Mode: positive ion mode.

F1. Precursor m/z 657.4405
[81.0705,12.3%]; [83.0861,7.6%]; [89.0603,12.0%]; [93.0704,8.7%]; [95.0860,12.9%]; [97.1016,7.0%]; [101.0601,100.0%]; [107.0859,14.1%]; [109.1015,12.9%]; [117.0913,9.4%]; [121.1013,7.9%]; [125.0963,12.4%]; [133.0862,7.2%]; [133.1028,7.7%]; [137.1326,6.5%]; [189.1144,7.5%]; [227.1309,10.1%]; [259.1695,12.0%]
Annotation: Small ions: 137.1326 C10H17+, 121.1013 C9H13+, 117.0913 C6H13O2+, 109.1015 C8H13+, 107.0859 C8H11+, 101.0601 C5H9O2+, 97.1016 C7H13+, 95.0860 C7H11+, 93.0704 C7H9+, 89.0603 C4H9O2+, 83.0861 C6H11+, 81.0705 C6H9+. Formula: undetermined. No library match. Retention time: 5.2 min.

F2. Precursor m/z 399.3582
[81.0704,2.4%]; [83.0861,2.2%]; [95.0860,3.1%]; [97.1017,2.1%]; [109.1015,3.5%]; [125.0962,2.1%]; [185.0961,2.3%]; [187.1116,15.6%] C13H15O+; [283.2054,2.3%]; [296.2946,100.0%] C19H38NO+ (loss of C4H9NO2); [297.2978,26.6%]
Annotation: Likely pendecamaine, CCCCCCCCCCCCCCCC(=O)NCCC[N+](C)(C)CC(=O)[O-] or a close isomer (C23H46N2O3, [M+H]+). (p = 0.79). Retention time: 5.2 min.
Possible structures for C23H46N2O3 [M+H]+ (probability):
pendecamaine, CCCCCCCCCCCCCCCC(=O)NCCC[N+](C)(C)CC(=O)[O-] (0.79)
other (0.21)

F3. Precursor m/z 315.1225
[105.0339,19.1%] C7H5O+; [149.0597,100.0%] C9H9O2+ (loss of C9H10O3); [150.0631,12.1%]; [187.1117,18.4%] C13H15O+ (loss of C5H4O4); [188.1151,3.1%]
Annotation: [M+H]+ of C18H18O5; best candidate, uncertain: Diethylene glycol dibenzoate, O=C(OCCOCCOC(=O)c1ccccc1)c1ccccc1. (p = 0.53). Retention time: 5.2 min.
Possible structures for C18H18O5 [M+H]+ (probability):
Diethylene glycol dibenzoate, O=C(OCCOCCOC(=O)c1ccccc1)c1ccccc1 (0.53)
other (0.47)

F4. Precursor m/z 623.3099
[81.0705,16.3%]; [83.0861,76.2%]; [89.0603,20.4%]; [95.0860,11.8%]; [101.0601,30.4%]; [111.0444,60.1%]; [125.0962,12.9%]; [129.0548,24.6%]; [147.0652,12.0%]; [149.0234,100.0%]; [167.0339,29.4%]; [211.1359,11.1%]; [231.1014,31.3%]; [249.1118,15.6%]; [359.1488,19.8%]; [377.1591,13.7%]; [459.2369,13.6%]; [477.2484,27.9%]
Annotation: Small ions: 129.0548 C6H9O3+, 111.0444 C6H7O2+, 101.0601 C5H9O2+, 95.0860 C7H11+, 89.0603 C4H9O2+, 83.0861 C6H11+, 81.0705 C6H9+. Formula: undetermined. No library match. Retention time: 5.2 min.

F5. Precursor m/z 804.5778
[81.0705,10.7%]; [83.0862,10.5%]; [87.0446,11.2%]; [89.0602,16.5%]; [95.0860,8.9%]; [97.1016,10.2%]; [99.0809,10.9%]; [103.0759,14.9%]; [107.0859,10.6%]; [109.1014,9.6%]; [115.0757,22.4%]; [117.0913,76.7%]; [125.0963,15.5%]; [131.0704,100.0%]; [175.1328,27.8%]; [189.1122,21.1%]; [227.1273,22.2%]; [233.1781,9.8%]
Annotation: Small ions: 131.0704 C6H11O3+, 117.0913 C6H13O2+, 115.0757 C6H11O2+, 109.1014 C8H13+, 107.0859 C8H11+, 103.0759 C5H11O2+, 99.0809 C6H11O+, 97.1016 C7H13+, 95.0860 C7H11+, 89.0602 C4H9O2+, 87.0446 C4H7O2+, 83.0862 C6H11+, 81.0705 C6H9+. Formula: undetermined. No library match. Retention time: 5.2 min.

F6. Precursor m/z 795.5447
[89.0602,2.0%] C4H9O2+; [95.0860,0.6%] C7H11+; [107.0857,0.5%] C8H11+; [125.0960,0.6%]; [133.0859,1.5%]; [227.1314,0.6%]; [409.3057,0.6%]; [415.2548,0.7%] C18H39O10+; [795.5437,100.0%] C39H80NaO14+ precursor
Annotation: [M+Na]+ of C39H80O14; best candidate, uncertain: CC(O)COC(C)COC(C)COC(C)COC(C)COC(C)COC(C)COC(C)COC(C)COC(C)COC(C)COC(C)COC(C)CO. Another ion of the same compound would help confirm this. (p = 0.58). Retention time: 5.1 min.

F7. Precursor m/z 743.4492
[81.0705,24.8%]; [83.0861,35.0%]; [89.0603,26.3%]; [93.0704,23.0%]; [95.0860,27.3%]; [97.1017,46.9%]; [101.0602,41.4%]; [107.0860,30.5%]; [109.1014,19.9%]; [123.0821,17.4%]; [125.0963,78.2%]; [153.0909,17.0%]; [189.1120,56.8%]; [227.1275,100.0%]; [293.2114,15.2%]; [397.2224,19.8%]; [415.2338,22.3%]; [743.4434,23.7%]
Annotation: Small ions: 109.1014 C8H13+, 107.0860 C8H11+, 101.0602 C5H9O2+, 97.1017 C7H13+, 95.0860 C7H11+, 93.0704 C7H9+, 89.0603 C4H9O2+, 83.0861 C6H11+, 81.0705 C6H9+. Formula: undetermined. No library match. Retention time: 5.2 min.

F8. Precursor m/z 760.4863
[81.0705,15.5%] C6H9+; [83.0861,15.7%] C6H11+; [89.0603,16.1%] C4H9O2+; [95.0861,14.5%] C7H11+; [97.1017,33.9%] C7H13+; [101.0601,16.5%] C5H9O2+; [107.0858,19.3%] C8H11+; [109.1015,15.5%] C8H13+; [125.0963,53.2%]; [189.1121,46.0%] C9H17O4+; [193.1251,14.0%]; [227.1275,100.0%] C12H19O4+; [245.1380,14.0%] C12H21O5+; [275.2010,13.5%] C18H27O2+; [293.2111,16.5%] C18H29O3+; [397.2213,22.0%] C21H33O7+; [399.2372,15.6%] C21H35O7+; [415.2323,24.3%] C21H35O8+
Annotation: Ion C39H70NO13+, likely [M+NH4]+ of C39H66O13; structure open. (p = 0.86). Retention time: 5.2 min.

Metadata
Species: Homo sapiens
Instrument: Q Exactive
Study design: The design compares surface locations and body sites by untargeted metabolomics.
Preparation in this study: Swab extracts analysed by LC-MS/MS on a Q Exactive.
Material: skin swab
Data set: MS Human habitat Group 3
